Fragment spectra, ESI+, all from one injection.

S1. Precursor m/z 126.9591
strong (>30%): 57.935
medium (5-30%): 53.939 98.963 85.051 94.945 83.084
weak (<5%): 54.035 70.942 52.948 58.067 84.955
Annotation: Reads as inorganic or metal-containing ion.

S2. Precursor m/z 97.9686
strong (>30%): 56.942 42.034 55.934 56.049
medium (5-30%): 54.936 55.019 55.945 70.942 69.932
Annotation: Reads as inorganic or metal-containing ion.

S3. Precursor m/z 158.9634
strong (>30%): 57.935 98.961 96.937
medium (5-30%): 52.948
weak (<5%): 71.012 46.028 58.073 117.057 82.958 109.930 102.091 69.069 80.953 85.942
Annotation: Reads as inorganic or metal-containing ion.

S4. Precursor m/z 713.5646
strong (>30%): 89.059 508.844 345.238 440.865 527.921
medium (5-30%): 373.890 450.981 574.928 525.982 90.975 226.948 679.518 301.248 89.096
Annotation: By mass alone: 89.096 C5H13O+, 89.059 C4H9O2+.

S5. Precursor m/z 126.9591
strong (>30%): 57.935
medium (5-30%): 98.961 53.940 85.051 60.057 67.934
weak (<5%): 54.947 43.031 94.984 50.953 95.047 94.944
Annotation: Reads as inorganic or metal-containing ion.

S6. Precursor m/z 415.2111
strong (>30%): 119.085 [C9H11+]
medium (5-30%): 64.977 135.079 368.797 175.053 133.065 [C9H9O+] 210.904 90.973 65.039 [C5H5+] 111.043 [C6H7O2+] 310.830
weak (<5%): 279.817 295.193 295.100
Annotation: C24H31O6+; most likely C24H30O6 as [M+H]+. No structure assigned.
Chance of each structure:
CCc1ccc(C2OC3COC(c4ccc(CC)cc4)OC3C(C(O)CO)O2)cc1 as [M+H]+ (0.30)
Dimethyldibenzylidene sorbitol, Cc1ccc(C2OC3COC(c4ccc(C)c(C)c4)OC3C(C(O)CO)O2)cc1C as [M+H]+ (0.13)
Schizandrin, COc1cc2c(c(OC)c1OC)-c1c(cc(OC)c(OC)c1OC)CC(C)(O)C(C)C2 as [M+H-H2O]+ (0.10)
none of these (0.47)

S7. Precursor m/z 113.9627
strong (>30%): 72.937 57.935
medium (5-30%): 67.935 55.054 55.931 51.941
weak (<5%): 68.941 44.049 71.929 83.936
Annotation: Reads as inorganic or metal-containing ion.

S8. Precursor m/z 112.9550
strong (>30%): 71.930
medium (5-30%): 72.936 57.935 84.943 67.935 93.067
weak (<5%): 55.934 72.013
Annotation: Reads as inorganic or metal-containing ion.

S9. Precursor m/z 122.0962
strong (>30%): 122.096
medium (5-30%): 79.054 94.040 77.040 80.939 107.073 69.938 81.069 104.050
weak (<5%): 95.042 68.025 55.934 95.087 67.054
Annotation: C8H12N+; most likely C8H11N as [M+H]+. No structure assigned.

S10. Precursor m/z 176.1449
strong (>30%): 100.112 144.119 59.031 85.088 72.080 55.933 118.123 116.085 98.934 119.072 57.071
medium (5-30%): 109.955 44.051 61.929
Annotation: Neutral losses: CH4O to 144.119. By mass alone: 100.112 C6H14N+, 72.080 C4H10N+.

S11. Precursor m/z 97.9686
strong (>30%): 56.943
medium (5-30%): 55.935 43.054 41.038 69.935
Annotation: Reads as inorganic or metal-containing ion.

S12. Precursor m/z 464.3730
strong (>30%): 46.065 [C2H8N+]
medium (5-30%): 71.084 413.840 290.929 399.864 273.888
weak (<5%): 413.809 109.103 399.828 329.104 90.975 375.284 339.804 100.111
Annotation: Tentative composition C28H50NO4+.

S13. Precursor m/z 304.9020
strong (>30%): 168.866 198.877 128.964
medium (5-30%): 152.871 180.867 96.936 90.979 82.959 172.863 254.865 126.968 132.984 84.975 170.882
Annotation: Reads as inorganic or metal-containing ion.

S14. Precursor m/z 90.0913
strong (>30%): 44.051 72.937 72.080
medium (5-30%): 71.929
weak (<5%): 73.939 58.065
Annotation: Tentative composition C4H12NO+. The call may need more than this one scan.

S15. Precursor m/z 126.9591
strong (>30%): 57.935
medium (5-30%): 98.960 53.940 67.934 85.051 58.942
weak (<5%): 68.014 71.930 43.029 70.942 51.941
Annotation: Reads as inorganic or metal-containing ion.

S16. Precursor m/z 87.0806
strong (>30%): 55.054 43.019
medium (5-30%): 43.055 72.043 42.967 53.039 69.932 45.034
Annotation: Tentative composition C5H11O+. The call may need more than this one scan.

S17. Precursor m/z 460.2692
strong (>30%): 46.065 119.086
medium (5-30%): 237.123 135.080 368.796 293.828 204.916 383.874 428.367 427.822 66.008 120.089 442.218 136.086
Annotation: By mass alone: 136.086 C7H10N3+, 135.080 C9H11O+, 46.065 C2H8N+.

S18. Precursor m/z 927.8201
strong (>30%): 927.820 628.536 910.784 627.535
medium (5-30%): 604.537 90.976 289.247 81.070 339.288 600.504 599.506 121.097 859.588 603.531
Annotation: By mass alone: 121.097 C4H13N2O2+, 81.070 C6H9+.

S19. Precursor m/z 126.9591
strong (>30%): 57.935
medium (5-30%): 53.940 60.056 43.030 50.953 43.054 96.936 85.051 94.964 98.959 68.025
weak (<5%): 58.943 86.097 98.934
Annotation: Reads as inorganic or metal-containing ion.

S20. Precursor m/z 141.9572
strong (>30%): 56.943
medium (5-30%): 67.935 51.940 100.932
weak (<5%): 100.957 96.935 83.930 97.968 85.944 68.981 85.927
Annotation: Reads as inorganic or metal-containing ion.

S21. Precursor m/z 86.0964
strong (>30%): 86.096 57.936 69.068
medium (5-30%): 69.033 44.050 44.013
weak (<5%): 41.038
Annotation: Tentative composition C5H12N+. The call may need more than this one scan.

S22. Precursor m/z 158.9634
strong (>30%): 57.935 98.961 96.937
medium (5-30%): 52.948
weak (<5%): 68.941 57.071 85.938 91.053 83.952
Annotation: Reads as inorganic or metal-containing ion.

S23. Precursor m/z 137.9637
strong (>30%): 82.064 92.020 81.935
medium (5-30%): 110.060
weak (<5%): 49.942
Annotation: Unassigned.

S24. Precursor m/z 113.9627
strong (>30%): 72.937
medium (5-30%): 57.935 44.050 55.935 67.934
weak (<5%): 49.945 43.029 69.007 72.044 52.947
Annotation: Reads as inorganic or metal-containing ion.

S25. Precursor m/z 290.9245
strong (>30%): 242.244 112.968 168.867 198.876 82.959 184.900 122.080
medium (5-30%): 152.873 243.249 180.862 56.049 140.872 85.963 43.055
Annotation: By mass alone: 56.049 C3H6N+.

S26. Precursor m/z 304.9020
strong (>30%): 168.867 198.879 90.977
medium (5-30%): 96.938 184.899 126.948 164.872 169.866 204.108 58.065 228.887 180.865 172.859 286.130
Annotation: Reads as inorganic or metal-containing ion.

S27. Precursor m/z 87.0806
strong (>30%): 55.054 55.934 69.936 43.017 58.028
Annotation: Tentative composition C5H11O+.

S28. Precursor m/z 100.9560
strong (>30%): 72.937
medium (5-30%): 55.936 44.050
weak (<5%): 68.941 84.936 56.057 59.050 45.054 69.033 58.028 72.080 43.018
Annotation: Reads as inorganic or metal-containing ion.

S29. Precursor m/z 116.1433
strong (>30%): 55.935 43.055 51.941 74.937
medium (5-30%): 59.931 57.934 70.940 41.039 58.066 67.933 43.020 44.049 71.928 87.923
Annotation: C7H18N+; most likely C7H17N as [M+H]+. No structure assigned. Much of the strong signal is not assigned to this ion.

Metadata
Source: Homo sapiens
Instrument: 6545 Q-TOF LC/MS
Dataset: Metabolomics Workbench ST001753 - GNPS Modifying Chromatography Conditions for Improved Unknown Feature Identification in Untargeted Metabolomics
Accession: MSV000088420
